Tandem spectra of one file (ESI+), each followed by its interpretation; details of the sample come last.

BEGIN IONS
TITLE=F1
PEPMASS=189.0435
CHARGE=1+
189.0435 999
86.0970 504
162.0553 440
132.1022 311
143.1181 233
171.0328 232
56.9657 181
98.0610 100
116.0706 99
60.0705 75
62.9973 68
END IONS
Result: Precursor loses H2O to 171.0328. By mass alone: 116.0706 C5H10NO2+. Formula: undetermined. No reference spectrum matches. Eluted at 43 s.

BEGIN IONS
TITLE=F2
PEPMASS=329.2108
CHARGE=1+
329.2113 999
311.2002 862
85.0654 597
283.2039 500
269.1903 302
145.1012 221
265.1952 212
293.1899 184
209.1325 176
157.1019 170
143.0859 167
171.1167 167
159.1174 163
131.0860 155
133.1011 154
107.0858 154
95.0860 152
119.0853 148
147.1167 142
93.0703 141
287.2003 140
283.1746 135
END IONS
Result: Composition C21H29O3+; not identified further. (p = 1.00). Eluted at 259 s.
Peaks: 329.2113: C21H29O3+ (precursor); 293.1899: C21H25O+ (loss of 2 H2O); 287.2003: C19H27O2+ (loss of C2H2O); 269.1903: C19H25O+ (loss of C2H4O2); 265.1952: C20H25+ (loss of CH2O2 + H2O); 209.1325: C16H17+; 171.1167: C13H15+; 159.1174: C12H15+; 157.1019: C12H13+; 147.1167: C11H15+; 145.1012: C11H13+; 143.0859: C11H11+; 133.1011: C10H13+; 131.0860: C10H11+; 119.0853: C9H11+; 107.0858: C8H11+; 95.0860: C7H11+; 93.0703: C7H9+; 85.0654: C5H9O+

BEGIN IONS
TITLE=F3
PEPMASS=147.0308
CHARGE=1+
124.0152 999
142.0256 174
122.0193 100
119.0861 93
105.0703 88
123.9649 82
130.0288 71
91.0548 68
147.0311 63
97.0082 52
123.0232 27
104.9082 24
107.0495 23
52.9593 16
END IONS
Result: Formula: undetermined. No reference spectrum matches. Eluted at 293 s.

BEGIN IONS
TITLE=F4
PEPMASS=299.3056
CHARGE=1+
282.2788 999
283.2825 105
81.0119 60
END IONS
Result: [M+H]+ of C18H38N2O; probably N-(4-aminobutyl)tetradecanamide, CCCCCCCCCCCCCC(=O)NCCCCN or a near isomer. (p = 0.81). Eluted at 367 s.
Ranked candidates for C18H38N2O [M+H]+: N-(4-aminobutyl)tetradecanamide, CCCCCCCCCCCCCC(=O)NCCCCN (9%); N-(2-aminoethyl)hexadecanamide, CCCCCCCCCCCCCCCC(=O)NCCN (8%); other (83%)
Peaks: 282.2788: C18H36NO+ (loss of NH3)

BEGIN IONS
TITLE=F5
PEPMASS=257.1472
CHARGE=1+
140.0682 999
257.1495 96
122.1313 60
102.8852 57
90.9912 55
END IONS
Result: Best ion formula, uncertain: C10H22N2NaO4+. (p = 0.88). Eluted at 423 s.
Peaks: 257.1495: C10H22N2NaO4+ (precursor); 140.0682: C5H11NNaO2+

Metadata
Source: Rattus norvegicus
MS platform: Q Exactive
Treatment: control diet
Strain: Sprague Dawley
Latitude and longitude as deposited: 42.06 N, 87.67 W
Sleep: ad libitum
Time: time point 3
Material: feces
Method: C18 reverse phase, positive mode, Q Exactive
Extract: methanol-water methanol-water (1:1)
Title: ONR Primary - Stool and Plasma
Accession: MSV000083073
